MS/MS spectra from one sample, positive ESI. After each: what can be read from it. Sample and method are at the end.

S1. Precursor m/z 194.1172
58.0656 14 C3H8N+
89.0596 2
107.0490 3 C7H7O+
135.0440 51 C8H7O2+
136.0474 4
145.0286 2
156.0116 2
170.9734 3
177.0543 4
194.1175 100 C11H16NO2+ (precursor)
Interpretation: [M]+ of C11H16NO2; best candidate, uncertain: (4-carboxyphenyl)methyl-trimethylazanium, C[N+](C)(C)Cc1ccc(C(=O)O)cc1. (p = 0.56). Observed at 2.2 min.
Candidates for C11H16NO2 [M]+, with the chance of each: (4-carboxyphenyl)methyl-trimethylazanium, C[N+](C)(C)Cc1ccc(C(=O)O)cc1 (0.56); (3-carboxyphenyl)methyl-trimethylazanium, C[N+](C)(C)Cc1cccc(C(=O)O)c1 (0.06); not listed (0.38)

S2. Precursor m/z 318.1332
156.0119 6
163.0994 25 C10H13NO+•
220.8052 5
272.0918 80 C15H14NO4+
273.0951 7
290.1018 99 C15H16NO5+
291.1059 8
318.1334 100 C17H20NO5+ (precursor)
Interpretation: C17H20NO5+; most likely C17H19NO5 as [M+H]+. No structure assigned. (p = 0.87). Observed at 2.2 min.

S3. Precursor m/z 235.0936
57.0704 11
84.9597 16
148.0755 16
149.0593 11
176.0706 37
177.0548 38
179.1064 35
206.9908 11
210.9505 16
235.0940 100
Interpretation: Composition C11H16NaO4+; not identified further. Another ion of the same compound would help confirm this. Observed at 2.0 min.

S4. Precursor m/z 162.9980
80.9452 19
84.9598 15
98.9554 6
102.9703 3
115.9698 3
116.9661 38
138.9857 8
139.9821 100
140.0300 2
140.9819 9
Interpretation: Likely inorganic or metal-containing ion. (p = 0.80). Observed at 2.0 min.

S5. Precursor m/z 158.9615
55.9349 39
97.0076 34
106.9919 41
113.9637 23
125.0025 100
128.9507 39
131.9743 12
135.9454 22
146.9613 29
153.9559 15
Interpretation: Likely inorganic or metal-containing ion. (p = 0.80). Observed at 2.2 min.

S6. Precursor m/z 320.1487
112.0756 10 C6H10NO+
164.1077 6 C10H14NO+
184.0958 6 C9H14NO3+
209.9973 5
274.1070 22 C15H16NO4+
320.1480 100 C17H22NO5+ (precursor)
Interpretation: C17H22NO5+; most likely C17H21NO5 as [M+H]+. No structure assigned. (p = 0.79). Observed at 2.0 min.
Candidates for C17H21NO5 [M+H]+, with the chance of each: CCOC(=O)C1=C(C)NC(C)=C(C(=O)OCC)C1c1ccco1 (0.30); CCOC(=O)C1CCCN(C(=O)C2COc3ccccc3O2)C1 (0.05); not listed (0.65)

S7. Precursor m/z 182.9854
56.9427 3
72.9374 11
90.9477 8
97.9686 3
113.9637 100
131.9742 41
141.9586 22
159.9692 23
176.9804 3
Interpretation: Likely inorganic or metal-containing ion. (p = 0.80). Observed at 2.2 min.

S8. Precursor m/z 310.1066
121.0286 2 C7H5O2+
167.0339 2 C8H7O4+
197.0448 1
210.0545 2 C13H8NO2+
238.0866 23 C15H12NO2+
239.0894 4
274.0915 2
282.0756 41 C16H12NO4+
283.0796 8
310.1066 100 C18H16NO4+ (precursor)
Interpretation: Tentative composition C18H16NO4+. (p = 0.58). Observed at 2.2 min.

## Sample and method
Organism or sample type: Mus musculus
Mass spectrometer: Q Exactive
Preparation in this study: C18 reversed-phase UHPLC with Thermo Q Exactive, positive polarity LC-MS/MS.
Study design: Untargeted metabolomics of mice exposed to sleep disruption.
Material: standard mix
Method: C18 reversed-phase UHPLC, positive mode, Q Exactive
Strain: C57BL/6N
Run type: standard
Title: ONR MouseStudy
Repository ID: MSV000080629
